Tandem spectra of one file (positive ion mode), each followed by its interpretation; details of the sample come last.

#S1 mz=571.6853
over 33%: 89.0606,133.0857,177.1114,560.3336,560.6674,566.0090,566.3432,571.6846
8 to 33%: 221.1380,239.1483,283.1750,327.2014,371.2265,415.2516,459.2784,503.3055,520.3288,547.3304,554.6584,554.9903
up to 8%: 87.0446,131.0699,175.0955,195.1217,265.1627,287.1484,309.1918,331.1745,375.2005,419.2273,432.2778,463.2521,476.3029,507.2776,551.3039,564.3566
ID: Neutral losses: NH3 to 554.6584. Low-mass fragments fit 89.0606 C4H9O2+, 87.0446 C4H7O2+. It comes off at 0.3 min.

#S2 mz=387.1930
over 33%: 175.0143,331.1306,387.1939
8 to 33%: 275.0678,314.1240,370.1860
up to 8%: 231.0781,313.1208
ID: Ion formula probably C21H27N2O5+. This scan alone may not settle the call. Confidence 0.69. It comes off at 0.7 min.
Assigned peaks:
  231.0781 C12H11N2O3+
  275.0678 C13H11N2O5+
  331.1306 C17H19N2O5+
  387.1939 precursor

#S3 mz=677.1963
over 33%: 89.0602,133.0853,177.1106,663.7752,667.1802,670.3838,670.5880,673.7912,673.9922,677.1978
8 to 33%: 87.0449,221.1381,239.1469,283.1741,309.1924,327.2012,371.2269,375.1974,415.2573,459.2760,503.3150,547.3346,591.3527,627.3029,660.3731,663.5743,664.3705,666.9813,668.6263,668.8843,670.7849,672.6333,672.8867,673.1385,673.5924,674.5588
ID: Low-mass fragments fit 89.0602 C4H9O2+, 87.0449 C4H7O2+. It comes off at 0.3 min.

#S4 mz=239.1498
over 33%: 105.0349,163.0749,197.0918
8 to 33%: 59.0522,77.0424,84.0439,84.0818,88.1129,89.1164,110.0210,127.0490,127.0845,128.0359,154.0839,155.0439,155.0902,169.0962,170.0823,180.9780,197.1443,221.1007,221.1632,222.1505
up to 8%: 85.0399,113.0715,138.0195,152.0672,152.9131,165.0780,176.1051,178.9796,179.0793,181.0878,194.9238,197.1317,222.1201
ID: Low-mass fragments fit 113.0715 C5H9N2O+, 88.1129 C5H14N+, 85.0399 C3H5N2O+, 84.0818 C5H10N+, 84.0439 C4H6NO+. It comes off at 0.1 min.

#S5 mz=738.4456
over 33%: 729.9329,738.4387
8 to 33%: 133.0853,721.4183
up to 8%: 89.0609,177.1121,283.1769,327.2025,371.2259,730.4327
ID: Neutral losses: NH3 to 721.4183. Low-mass fragments fit 89.0609 C4H9O2+. It comes off at 0.3 min.

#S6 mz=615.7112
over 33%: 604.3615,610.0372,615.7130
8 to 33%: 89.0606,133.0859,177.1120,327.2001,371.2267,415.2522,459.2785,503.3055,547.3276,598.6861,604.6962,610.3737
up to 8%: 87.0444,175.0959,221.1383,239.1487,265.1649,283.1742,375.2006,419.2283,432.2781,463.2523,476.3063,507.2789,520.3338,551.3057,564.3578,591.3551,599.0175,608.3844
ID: Neutral losses: NH3 to 598.6861. Low-mass fragments fit 89.0606 C4H9O2+, 87.0444 C4H7O2+. It comes off at 0.3 min.

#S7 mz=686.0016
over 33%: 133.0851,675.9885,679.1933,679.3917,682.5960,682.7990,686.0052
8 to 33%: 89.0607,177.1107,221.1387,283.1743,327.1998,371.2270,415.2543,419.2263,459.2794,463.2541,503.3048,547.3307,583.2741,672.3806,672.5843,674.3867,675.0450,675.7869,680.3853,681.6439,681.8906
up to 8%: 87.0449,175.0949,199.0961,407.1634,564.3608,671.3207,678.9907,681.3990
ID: Low-mass fragments fit 89.0607 C4H9O2+, 87.0449 C4H7O2+. It comes off at 0.3 min.

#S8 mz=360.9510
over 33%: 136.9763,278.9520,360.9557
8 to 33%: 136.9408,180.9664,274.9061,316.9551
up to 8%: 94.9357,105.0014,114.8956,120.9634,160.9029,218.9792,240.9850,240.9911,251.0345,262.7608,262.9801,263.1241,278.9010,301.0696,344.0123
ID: Reads as inorganic or metal-containing ion. Confidence 0.65. It comes off at 0.5 min.

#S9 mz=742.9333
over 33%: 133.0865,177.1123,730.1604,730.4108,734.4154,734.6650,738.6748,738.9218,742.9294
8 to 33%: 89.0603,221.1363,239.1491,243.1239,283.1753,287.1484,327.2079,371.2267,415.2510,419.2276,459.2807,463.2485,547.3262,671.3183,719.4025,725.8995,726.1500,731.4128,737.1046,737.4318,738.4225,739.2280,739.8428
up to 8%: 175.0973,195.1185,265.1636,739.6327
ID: Low-mass fragments fit 133.0865 C6H13O3+, 89.0603 C4H9O2+. It comes off at 0.3 min.

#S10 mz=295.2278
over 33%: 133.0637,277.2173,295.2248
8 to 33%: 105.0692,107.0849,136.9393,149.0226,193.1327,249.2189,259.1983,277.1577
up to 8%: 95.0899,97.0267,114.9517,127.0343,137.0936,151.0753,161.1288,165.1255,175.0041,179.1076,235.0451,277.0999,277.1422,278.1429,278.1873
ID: Neutral losses: H2O to 277.2173. Low-mass fragments fit 107.0849 C8H11+, 105.0692 C8H9+. It comes off at 0.5 min.

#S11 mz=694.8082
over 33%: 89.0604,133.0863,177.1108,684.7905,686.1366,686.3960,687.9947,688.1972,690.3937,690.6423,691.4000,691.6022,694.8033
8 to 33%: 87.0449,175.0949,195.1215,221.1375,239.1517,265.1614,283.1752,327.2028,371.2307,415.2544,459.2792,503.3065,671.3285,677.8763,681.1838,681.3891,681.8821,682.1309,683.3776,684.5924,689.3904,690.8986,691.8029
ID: Low-mass fragments fit 89.0604 C4H9O2+, 87.0449 C4H7O2+. It comes off at 0.3 min.

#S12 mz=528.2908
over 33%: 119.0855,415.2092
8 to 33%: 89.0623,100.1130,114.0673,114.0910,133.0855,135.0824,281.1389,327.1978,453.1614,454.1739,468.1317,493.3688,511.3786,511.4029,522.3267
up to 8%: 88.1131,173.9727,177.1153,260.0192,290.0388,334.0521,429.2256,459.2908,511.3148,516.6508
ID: Low-mass fragments fit 119.0855 C9H11+, 100.1130 C6H14N+. It comes off at 0.7 min.

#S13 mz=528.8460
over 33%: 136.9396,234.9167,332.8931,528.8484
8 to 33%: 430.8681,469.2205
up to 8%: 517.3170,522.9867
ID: Reads as inorganic or metal-containing ion. Confidence 0.80. It comes off at 0.4 min.

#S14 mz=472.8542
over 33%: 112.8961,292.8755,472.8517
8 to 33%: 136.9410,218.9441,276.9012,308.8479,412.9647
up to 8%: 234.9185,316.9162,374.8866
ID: Reads as inorganic or metal-containing ion. Confidence 0.80. It comes off at 0.4 min.

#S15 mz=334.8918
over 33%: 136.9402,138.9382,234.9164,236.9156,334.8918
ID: Reads as inorganic or metal-containing ion. Confidence 0.80. It comes off at 0.4 min.

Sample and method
Organism: Rattus norvegicus
Strain: low capacity runner (LCR)
Treatment: untrained control
Time: 126 week of age
Material: plasma
Method: RP LC-QTOF
Sex: Male
Dataset: Metabolomics Workbench ST000759 - GNPS - Age and exercise effect on metabolomics in rats
MassIVE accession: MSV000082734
